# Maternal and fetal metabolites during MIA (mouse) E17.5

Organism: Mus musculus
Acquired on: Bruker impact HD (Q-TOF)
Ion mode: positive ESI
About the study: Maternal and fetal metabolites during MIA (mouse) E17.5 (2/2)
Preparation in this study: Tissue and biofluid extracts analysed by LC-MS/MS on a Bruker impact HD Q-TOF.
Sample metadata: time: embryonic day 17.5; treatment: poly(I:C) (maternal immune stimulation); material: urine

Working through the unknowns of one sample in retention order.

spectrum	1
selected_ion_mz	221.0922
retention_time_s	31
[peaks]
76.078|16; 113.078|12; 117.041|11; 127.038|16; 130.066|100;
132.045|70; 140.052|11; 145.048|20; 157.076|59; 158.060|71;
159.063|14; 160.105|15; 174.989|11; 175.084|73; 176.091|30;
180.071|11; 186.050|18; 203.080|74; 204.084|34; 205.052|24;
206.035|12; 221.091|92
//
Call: C11H13N2O3+; most likely C11H12N2O3 as [M+H]+. No structure assigned. A better scan would help confirm this.
Peak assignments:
  130.066: C9H8N+ (C2H5NO3 lost)
  132.045: C8H6NO+ (C3H7NO2 lost)
  157.076: C10H9N2+ (CH2O2 + H2O lost)
  158.060: C10H8NO+ (CH5NO2 lost)
  203.080: C11H11N2O2+ (H2O lost)
  221.091: C11H13N2O3+ (precursor)

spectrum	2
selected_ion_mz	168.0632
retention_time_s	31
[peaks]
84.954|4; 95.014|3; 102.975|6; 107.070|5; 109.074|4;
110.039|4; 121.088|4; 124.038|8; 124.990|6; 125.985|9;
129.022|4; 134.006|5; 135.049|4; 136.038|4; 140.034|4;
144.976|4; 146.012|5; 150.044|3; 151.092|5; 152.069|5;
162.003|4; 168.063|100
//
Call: The ion is C6H11NNaO3+. Another ion of the same compound would help confirm this.

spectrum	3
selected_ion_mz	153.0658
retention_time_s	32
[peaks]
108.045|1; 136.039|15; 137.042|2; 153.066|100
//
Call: [M+H]+ of C7H8N2O2, probably N1-Methyl-4-pyridone-3-carboxamide, Cn1ccc(=O)c(C(N)=O)c1. Likely class: Pyridines and derivatives.
Ranked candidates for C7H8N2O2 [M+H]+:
  0.79 N1-Methyl-4-pyridone-3-carboxamide, Cn1ccc(=O)c(C(N)=O)c1
  0.21 none of these
Peak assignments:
  108.045: C6H6NO+ (CH3NO lost)
  136.039: C7H6NO2+ (NH3 lost)
  153.066: C7H9N2O2+ (precursor)

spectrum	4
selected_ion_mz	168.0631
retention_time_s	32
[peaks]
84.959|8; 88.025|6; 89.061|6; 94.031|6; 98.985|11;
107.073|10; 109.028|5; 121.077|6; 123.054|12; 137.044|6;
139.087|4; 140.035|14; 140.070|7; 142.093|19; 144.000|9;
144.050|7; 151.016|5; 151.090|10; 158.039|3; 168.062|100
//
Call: The ion is C6H11NNaO3+. Another ion of the same compound would help confirm this.

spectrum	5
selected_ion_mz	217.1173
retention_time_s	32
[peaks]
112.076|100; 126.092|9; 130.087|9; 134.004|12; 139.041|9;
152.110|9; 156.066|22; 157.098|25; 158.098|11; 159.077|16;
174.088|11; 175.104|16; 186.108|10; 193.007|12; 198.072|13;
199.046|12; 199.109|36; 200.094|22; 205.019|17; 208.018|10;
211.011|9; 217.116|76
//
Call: Tentative formulas, best first: C9H17N2O4+ 0.84. The first would be C9H16N2O4 as [M+H]+. Assuming C9H17N2O4+: main product ions: 199.109 C9H15N2O3+, 159.077 C6H11N2O3+, 157.098 C7H13N2O2+, 156.066 C7H10NO3+, 130.087 C6H12NO2+, 126.092 C7H12NO+, 112.076 C6H10NO+.

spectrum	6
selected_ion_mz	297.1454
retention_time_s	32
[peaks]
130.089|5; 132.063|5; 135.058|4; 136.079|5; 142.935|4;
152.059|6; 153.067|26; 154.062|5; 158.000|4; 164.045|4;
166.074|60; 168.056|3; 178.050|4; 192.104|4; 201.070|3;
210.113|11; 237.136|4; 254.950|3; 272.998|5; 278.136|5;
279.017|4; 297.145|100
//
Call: Best ion formula, uncertain: C14H21N2O5+. The call may need more than this one scan.
Ranked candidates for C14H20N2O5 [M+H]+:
  0.07 CC(=O)NC(CCCCn1cc(O)c(=O)cc1C)C(=O)O (in silico)
  0.03 CC(=O)NC(CCCCn1ccc(=O)c(O)c1C)C(=O)O (in silico)
  0.90 none of these
Peak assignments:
  178.050: C9H8NO3+ (C5H13NO2 lost)
  210.113: C11H16NO3+ (C3H5NO2 lost)
  297.145: C14H21N2O5+ (precursor)

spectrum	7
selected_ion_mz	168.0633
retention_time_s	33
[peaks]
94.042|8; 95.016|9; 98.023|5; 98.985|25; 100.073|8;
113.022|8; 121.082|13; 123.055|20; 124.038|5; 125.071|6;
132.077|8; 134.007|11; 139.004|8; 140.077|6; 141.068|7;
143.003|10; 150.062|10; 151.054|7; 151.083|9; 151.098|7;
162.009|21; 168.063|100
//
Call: The ion is C6H11NNaO3+. Another ion of the same compound would help confirm this.

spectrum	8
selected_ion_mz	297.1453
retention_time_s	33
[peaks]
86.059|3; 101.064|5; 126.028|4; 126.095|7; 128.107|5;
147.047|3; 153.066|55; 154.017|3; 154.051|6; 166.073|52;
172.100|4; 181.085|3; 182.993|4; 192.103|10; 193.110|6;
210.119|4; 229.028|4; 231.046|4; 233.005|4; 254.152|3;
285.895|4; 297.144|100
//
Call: Low-mass fragments fit 86.059 C4H8NO+. Tentative formulas, best first: C14H21N2O5+ 0.24.

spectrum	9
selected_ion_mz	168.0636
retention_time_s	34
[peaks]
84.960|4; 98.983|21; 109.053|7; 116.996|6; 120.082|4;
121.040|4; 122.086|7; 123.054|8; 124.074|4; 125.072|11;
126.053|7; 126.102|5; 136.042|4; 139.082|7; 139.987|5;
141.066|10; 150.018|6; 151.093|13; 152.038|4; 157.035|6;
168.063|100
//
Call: Precursor loses C2H2O to 126.053, CO2 to 124.074.

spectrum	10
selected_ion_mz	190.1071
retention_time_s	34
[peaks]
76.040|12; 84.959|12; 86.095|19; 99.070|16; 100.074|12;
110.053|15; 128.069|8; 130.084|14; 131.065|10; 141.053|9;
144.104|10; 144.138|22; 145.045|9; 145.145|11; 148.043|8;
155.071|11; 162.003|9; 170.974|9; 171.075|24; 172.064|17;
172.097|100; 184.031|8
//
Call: The ion is C8H16NO4+.

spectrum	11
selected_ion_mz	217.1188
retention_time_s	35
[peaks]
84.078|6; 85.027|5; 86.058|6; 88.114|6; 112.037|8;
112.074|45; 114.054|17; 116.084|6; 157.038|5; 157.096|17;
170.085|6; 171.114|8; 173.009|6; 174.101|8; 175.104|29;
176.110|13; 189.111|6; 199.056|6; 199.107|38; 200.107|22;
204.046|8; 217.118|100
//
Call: C9H17N2O4+; most likely C9H16N2O4 as [M+H]+. No structure assigned.

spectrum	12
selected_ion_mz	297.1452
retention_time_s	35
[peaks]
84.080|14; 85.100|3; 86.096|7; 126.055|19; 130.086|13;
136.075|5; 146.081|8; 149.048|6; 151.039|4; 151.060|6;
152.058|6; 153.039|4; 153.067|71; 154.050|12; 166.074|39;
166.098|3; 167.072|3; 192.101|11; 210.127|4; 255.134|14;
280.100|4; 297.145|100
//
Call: Best ion formula, uncertain: C14H21N2O5+. The call may need more than this one scan.
Peak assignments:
  84.080: C5H10N+
  85.100: C6H13+
  86.096: C5H12N+
  126.055: C6H8NO2+ (C8H13NO3 lost)
  130.086: C6H12NO2+ (C8H9NO3 lost)
  136.075: C8H10NO+ (C6H11NO4 lost)
  146.081: C6H12NO3+ (C8H9NO2 lost)
  151.039: C8H7O3+ (C6H14N2O2 lost)
  151.060: C5H11O5+ (C9H10N2 lost)
  153.067: C7H9N2O2+ (C7H12O3 lost)
  154.050: C7H8NO3+ (C7H13NO2 lost)
  192.101: C11H14NO2+ (C3H7NO3 lost)
  255.134: C12H19N2O4+ (C2H2O lost)
  297.145: C14H21N2O5+ (precursor)

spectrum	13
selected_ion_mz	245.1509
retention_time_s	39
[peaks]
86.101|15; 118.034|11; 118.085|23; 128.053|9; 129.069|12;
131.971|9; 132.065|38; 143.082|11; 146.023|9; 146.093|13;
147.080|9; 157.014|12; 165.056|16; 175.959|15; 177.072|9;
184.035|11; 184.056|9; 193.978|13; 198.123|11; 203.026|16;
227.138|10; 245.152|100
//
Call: Best ion formula, uncertain: C11H21N2O4+. The call may need more than this one scan.

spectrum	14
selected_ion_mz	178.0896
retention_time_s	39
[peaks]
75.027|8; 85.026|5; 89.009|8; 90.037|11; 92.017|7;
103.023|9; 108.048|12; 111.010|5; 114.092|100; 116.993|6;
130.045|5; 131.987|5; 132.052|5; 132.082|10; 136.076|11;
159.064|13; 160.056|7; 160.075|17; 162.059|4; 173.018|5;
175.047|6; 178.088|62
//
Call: C7H16NO2S+; most likely C7H15NO2S as [M+H]+. No structure assigned.
Peak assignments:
  75.027: C3H7S+ (C4H9NO2 lost)
  90.037: C3H8NS+ (C4H8O2 lost)
  92.017: C2H6NOS+ (C5H10O lost)
  108.048: C3H10NOS+ (C4H6O lost)
  114.092: C6H12NO+ (CH4OS lost)
  162.059: C6H12NO2S+ (CH4 lost)
  178.088: C7H16NO2S+ (precursor)

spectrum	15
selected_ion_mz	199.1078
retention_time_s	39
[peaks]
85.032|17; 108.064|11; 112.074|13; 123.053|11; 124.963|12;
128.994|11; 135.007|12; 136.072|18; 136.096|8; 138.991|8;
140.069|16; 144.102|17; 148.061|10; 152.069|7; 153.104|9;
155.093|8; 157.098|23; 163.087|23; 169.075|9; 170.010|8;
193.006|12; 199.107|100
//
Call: C9H15N2O3+; most likely C9H14N2O3 as [M+H]+. No structure assigned.

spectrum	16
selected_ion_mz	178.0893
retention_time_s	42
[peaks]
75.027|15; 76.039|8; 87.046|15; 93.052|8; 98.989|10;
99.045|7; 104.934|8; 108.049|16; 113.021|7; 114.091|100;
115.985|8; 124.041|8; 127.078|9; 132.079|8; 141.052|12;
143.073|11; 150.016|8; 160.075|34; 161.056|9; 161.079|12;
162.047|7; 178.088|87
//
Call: C7H16NO2S+; most likely C7H15NO2S as [M+H]+. No structure assigned.
Peak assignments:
  75.027: C3H7S+ (C4H9NO2 lost)
  76.039: C2H6NO2+ (C5H10S lost)
  99.045: C5H7O2+ (C2H9NS lost)
  108.049: C3H10NOS+ (C4H6O lost)
  114.091: C6H12NO+ (CH4OS lost)
  124.041: C3H10NO2S+ (C4H6 lost)
  178.088: C7H16NO2S+ (precursor)

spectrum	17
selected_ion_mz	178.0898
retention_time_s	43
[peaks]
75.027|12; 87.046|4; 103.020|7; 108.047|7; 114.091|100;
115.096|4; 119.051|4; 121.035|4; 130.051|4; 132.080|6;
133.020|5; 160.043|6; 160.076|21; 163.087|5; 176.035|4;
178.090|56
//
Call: C7H16NO2S+; most likely C7H15NO2S as [M+H]+. No structure assigned.
Peak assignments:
  75.027: C3H7S+ (C4H9NO2 lost)
  103.020: C4H7OS+ (C3H9NO lost)
  108.047: C3H10NOS+ (C4H6O lost)
  114.091: C6H12NO+ (CH4OS lost)
  178.090: C7H16NO2S+ (precursor)

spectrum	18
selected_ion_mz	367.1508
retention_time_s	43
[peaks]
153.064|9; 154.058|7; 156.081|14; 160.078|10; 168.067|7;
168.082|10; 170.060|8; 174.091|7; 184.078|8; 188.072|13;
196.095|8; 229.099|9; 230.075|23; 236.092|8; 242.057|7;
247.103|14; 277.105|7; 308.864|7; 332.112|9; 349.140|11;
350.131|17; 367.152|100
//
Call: Precursor loses H2O to 349.140, H2O + NH3 to 332.112. Low-mass fragments fit 156.081 C11H10N+.

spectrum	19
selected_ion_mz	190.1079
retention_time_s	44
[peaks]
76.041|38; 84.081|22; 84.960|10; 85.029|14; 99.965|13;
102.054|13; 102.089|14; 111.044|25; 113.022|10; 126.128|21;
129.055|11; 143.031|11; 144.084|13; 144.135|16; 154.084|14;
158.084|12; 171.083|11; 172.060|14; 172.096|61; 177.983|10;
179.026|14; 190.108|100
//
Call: The ion is C8H16NO4+.

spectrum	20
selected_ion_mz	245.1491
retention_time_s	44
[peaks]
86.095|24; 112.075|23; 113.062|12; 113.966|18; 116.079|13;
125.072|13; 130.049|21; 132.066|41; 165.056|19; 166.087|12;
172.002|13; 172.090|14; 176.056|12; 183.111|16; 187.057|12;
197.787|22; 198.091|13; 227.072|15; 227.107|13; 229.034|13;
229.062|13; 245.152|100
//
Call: Best ion formula, uncertain: C11H21N2O4+. Some main peaks are unassigned, so the spectrum may be mixed.

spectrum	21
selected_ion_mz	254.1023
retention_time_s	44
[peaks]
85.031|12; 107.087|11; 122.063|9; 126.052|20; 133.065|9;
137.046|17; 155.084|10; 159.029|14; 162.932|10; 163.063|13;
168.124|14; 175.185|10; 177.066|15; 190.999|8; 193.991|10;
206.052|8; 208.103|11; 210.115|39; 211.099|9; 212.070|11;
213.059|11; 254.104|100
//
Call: Low-mass fragments fit 107.087 C8H11+.

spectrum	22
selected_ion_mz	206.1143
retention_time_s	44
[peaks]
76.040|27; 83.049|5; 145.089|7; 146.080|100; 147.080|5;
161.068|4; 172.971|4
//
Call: Low-mass fragments fit 146.080 C6H12NO3+, 76.040 C2H6NO2+. Tentative formulas, best first: C7H16N3O4+ 0.20.
